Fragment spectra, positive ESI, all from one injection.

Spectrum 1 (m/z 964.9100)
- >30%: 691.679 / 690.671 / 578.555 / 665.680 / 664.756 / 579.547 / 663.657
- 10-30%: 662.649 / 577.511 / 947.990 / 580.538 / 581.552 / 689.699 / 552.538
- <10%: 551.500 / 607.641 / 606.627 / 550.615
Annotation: Tentative composition C61H120NO6+. The selected precursor is its M+2 isotope peak. Eluted at 4439 s.

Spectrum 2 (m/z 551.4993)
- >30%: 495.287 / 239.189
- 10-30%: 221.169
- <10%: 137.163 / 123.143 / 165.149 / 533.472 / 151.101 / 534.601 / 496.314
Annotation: The ion is C35H67O4+. This scan alone may not settle the call. Eluted at 4413 s.

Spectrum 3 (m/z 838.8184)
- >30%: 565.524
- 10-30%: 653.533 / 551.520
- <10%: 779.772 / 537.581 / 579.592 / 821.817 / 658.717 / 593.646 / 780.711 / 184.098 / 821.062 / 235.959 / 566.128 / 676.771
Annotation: Tentative composition C53H108NO5+. This scan alone may not settle the call. Much of the strong signal is not assigned to this ion. Eluted at 4397 s.

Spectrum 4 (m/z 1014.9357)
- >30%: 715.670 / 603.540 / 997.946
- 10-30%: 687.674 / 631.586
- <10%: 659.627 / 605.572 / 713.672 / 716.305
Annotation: Tentative composition C65H124NO6+. Eluted at 4398 s.

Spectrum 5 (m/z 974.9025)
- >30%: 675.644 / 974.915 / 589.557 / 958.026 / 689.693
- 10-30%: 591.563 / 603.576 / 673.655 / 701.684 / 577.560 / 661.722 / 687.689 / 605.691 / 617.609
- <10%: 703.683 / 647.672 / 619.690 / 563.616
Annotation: Tentative composition C62H120NO6+. Eluted at 4395 s.

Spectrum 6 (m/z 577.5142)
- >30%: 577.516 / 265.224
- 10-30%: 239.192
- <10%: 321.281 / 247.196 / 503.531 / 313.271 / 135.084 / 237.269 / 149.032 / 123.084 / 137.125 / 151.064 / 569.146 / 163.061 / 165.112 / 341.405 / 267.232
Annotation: The ion is C37H69O4+. This scan alone may not settle the call. Eluted at 4370 s.

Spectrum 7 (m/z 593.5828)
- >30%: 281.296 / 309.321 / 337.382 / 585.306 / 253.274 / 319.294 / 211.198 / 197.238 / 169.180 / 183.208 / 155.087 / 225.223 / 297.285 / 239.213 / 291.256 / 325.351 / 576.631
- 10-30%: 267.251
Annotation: Tentative composition C39H77O3+. This scan alone may not settle the call. Much of the strong signal is not assigned to this ion. Eluted at 4428 s.

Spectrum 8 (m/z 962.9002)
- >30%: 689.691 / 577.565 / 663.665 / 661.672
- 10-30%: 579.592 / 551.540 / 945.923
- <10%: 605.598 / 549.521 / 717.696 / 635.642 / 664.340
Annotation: Tentative composition C61H120NO6+. Eluted at 4436 s.

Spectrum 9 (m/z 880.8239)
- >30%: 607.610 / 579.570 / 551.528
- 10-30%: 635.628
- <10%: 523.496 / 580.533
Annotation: The ion is C55H110NO6+. This scan alone may not settle the call. Eluted at 4361 s.

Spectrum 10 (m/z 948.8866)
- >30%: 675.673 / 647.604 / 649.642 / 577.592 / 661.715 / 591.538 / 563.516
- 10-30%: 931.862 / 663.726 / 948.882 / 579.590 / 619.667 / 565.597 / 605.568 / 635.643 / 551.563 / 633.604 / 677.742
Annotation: Main product ions: 931.862 C60H115O6+, 661.715 C46H93O+, 649.642 C43H85O3+. Tentative composition C60H118NO6+. Eluted at 4419 s.

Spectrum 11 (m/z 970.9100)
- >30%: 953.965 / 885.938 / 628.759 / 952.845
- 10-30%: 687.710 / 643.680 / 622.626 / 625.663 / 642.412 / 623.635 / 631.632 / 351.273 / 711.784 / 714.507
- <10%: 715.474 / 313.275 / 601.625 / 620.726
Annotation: Tentative composition C63H120NO5+. This scan alone may not settle the call. Eluted at 4403 s.

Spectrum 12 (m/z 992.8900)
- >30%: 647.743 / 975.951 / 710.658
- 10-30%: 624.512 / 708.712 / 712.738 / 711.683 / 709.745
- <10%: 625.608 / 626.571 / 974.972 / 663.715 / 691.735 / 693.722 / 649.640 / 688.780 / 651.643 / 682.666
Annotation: Tentative composition C65H118NO5+. This scan alone may not settle the call. Eluted at 4372 s.

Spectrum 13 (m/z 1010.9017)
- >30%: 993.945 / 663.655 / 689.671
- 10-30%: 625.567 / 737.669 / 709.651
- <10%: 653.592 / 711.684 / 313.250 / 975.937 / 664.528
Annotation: Tentative composition C65H120NO6+. Eluted at 4362 s.

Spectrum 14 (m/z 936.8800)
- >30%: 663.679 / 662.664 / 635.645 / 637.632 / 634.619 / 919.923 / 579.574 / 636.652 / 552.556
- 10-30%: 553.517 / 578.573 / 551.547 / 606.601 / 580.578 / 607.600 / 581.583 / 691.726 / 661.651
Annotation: Tentative composition C59H116NO6+. The selected precursor is its M+2 isotope peak. Eluted at 4373 s.

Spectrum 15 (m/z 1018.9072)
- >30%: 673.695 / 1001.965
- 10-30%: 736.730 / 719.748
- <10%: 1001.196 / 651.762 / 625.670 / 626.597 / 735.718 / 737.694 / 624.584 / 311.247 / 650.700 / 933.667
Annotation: Tentative composition C67H120NO5+. This ion alone may not settle the call. Eluted at 4348 s.

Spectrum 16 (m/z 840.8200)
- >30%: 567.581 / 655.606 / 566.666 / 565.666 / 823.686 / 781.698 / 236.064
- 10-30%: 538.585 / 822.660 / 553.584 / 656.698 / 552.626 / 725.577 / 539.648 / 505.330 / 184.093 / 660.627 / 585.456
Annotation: Tentative composition C53H108NO5+. The selected precursor is its M+2 isotope peak. Eluted at 4410 s.

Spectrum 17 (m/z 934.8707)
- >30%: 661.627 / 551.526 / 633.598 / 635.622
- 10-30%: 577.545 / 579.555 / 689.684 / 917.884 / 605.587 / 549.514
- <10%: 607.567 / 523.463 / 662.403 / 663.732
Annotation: Tentative composition C59H116NO6+. Eluted at 4370 s.

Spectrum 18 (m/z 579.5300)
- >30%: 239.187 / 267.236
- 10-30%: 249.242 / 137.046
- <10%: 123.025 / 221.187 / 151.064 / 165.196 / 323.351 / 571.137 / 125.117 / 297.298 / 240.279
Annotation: The ion is C37H71O4+. This scan alone may not settle the call. Eluted at 4381 s.

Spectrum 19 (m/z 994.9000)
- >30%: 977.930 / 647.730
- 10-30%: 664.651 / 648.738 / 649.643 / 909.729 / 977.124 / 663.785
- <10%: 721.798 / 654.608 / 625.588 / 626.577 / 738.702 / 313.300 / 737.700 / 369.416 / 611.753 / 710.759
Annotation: Tentative composition C65H118NO5+. The selected precursor is its M+2 isotope peak. Eluted at 4366 s.

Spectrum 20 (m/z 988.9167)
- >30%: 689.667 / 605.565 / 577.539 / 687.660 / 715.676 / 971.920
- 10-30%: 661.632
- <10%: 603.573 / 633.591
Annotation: Tentative composition C63H122NO6+. This scan alone may not settle the call. (p = 0.79). Eluted at 4407 s.

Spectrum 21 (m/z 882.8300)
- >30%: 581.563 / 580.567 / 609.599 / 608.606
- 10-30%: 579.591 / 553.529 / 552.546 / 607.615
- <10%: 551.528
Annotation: Tentative composition C55H110NO6+. The selected precursor is its M+2 isotope peak. Eluted at 4378 s.

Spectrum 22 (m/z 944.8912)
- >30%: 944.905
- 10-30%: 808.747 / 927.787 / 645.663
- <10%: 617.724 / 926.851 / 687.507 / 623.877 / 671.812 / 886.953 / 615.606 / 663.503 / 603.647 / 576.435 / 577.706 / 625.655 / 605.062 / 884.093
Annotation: Tentative composition C61H118NO5+. This scan alone may not settle the call. Eluted at 4385 s.

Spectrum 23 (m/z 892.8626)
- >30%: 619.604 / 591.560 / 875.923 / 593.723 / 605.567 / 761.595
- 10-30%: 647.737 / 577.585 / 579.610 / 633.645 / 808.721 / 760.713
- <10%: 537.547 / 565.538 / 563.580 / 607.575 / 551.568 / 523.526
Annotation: Tentative composition C57H114NO5+. Eluted at 4408 s.

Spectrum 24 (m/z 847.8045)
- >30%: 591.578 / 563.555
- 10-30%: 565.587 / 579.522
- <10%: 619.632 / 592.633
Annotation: Tentative composition C55H107O5+. Much of the strong signal is not assigned to this ion. Eluted at 4357 s.

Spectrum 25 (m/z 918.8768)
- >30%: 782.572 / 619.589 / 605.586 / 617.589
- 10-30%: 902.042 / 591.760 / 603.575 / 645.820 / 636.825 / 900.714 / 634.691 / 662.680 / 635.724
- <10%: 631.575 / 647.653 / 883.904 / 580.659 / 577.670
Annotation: Tentative composition C59H116NO5+. Eluted at 4389 s.

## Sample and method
Sample origin: Homo sapiens
Mass spectrometer: LTQ Orbitrap Velos
Preparation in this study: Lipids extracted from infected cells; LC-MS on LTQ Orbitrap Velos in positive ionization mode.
Strain: 2B4
Dose: MOI 5
Treatment: icSARS-CoV delta ORF6 mutant infection
Method: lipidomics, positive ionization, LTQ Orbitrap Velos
Time: 0 h post-infection
Material: cells
Study: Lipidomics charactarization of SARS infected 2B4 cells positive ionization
